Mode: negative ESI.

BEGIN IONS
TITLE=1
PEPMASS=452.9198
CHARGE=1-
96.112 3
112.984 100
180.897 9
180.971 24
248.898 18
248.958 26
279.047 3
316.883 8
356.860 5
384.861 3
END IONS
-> Likely inorganic or metal-containing ion. Estimated probability 0.80. Observed at 761 s. Collision energy 25.

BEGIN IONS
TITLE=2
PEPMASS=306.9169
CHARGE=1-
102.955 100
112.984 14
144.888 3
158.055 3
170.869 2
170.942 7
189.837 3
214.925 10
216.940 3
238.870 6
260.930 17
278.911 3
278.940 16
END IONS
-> Likely inorganic or metal-containing ion. Estimated probability 0.80. Observed at 763 s. Collision energy 25.

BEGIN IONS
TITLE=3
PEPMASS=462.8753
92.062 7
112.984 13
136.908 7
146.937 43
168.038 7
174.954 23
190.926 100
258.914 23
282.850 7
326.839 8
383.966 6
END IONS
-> Likely inorganic or metal-containing ion. Estimated probability 0.80. Observed at 762 s. Collision energy 25.

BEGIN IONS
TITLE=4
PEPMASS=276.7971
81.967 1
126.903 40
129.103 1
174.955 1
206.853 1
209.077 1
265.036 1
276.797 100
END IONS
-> Likely inorganic or metal-containing ion. This scan alone may not settle the call. Estimated probability 0.78. Observed at 762 s. Collision energy 25.

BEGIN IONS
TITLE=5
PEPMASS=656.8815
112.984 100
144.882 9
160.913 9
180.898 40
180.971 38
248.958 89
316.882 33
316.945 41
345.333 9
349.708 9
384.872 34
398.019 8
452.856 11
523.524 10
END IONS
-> Likely inorganic or metal-containing ion. Estimated probability 0.80. Observed at 763 s. Collision energy 25.

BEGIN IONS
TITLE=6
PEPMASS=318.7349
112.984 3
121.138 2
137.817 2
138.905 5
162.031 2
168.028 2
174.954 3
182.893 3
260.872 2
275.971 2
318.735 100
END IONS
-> Likely inorganic or metal-containing ion. Estimated probability 0.80. Observed at 760 s. Collision energy 25.

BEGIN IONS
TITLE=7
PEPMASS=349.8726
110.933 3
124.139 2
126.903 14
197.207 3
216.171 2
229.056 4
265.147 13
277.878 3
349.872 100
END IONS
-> Likely inorganic or metal-containing ion. This scan alone may not settle the call. Estimated probability 0.78. Observed at 762 s. Collision energy 25.

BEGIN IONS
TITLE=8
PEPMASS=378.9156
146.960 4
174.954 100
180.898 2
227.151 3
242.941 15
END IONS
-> Likely inorganic or metal-containing ion. Estimated probability 0.80. Observed at 763 s. Collision energy 25.

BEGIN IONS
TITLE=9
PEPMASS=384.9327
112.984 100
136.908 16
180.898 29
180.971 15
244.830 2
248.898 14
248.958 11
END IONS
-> Likely inorganic or metal-containing ion. Estimated probability 0.80. Observed at 761 s. Collision energy 25.

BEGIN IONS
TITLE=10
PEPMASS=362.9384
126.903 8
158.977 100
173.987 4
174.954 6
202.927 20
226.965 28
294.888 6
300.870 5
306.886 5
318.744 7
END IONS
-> Likely inorganic or metal-containing ion. Estimated probability 0.80. Observed at 759 s. Collision energy 25.

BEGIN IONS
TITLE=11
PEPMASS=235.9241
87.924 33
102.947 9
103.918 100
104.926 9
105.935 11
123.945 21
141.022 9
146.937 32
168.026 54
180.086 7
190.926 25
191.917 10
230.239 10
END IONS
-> Likely inorganic or metal-containing ion. Estimated probability 0.80. Observed at 760 s. Collision energy 25.

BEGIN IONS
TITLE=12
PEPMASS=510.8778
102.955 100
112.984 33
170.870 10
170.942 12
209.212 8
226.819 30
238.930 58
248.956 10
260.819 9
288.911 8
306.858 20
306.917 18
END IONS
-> Likely inorganic or metal-containing ion. Estimated probability 0.80. Observed at 759 s. Collision energy 25.

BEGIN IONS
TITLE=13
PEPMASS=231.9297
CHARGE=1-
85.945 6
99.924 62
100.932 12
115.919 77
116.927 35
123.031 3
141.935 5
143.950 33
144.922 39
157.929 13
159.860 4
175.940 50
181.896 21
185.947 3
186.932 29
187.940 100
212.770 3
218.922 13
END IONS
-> Likely inorganic or metal-containing ion. Estimated probability 0.80. Observed at 764 s. Collision energy 25.

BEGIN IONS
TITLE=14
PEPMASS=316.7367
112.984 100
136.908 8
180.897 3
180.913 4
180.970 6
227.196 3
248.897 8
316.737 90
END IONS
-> Likely inorganic or metal-containing ion. Estimated probability 0.80. The spectrum may be mixed. Observed at 759 s. Collision energy 25.

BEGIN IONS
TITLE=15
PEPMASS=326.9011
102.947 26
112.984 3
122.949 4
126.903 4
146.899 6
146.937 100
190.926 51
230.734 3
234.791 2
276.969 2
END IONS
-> Likely inorganic or metal-containing ion. Estimated probability 0.80. Observed at 762 s. Collision energy 25.

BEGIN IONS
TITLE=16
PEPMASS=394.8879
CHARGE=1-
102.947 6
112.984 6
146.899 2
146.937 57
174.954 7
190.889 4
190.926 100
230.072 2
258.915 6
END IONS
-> Likely inorganic or metal-containing ion. Estimated probability 0.80. Observed at 762 s. Collision energy 25.

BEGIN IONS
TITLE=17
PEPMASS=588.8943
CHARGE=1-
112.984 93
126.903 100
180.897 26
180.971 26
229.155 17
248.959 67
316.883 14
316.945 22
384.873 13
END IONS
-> Likely inorganic or metal-containing ion. Estimated probability 0.80. Observed at 761 s. Collision energy 25.

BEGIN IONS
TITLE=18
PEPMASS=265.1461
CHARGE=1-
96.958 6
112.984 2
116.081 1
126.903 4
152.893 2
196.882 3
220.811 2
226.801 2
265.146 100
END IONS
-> Likely inorganic or metal-containing ion. Estimated probability 0.80. Observed at 761 s. Collision energy 25.

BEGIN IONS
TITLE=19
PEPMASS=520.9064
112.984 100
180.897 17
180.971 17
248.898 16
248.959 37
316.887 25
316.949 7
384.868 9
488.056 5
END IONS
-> Likely inorganic or metal-containing ion. Estimated probability 0.80. Observed at 764 s. Collision energy 25.

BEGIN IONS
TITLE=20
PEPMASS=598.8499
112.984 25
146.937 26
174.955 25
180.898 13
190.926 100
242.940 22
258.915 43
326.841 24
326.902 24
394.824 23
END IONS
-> Likely inorganic or metal-containing ion. Estimated probability 0.80. Observed at 760 s. Collision energy 25.

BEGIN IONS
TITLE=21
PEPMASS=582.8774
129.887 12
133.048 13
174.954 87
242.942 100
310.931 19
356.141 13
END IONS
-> Likely inorganic or metal-containing ion. This scan alone may not settle the call. Estimated probability 0.78. Observed at 759 s. Collision energy 25.

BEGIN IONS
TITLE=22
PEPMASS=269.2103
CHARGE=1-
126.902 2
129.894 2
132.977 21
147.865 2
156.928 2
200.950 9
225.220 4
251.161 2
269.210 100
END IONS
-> Ion formula probably C16H29O3-. This scan alone may not settle the call. Observed at 760 s. Collision energy 25.

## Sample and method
Species: Mus musculus
Acquired on: Thermo Q Exactive Plus Orbitrap
Preparation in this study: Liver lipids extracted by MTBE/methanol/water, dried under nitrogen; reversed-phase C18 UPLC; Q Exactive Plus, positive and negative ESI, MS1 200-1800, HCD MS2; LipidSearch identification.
Material: liver
Time: 16 weeks
Genotype: wild type
Treatment: high-fat diet
Method: negative mode, reversed phase C18
Project: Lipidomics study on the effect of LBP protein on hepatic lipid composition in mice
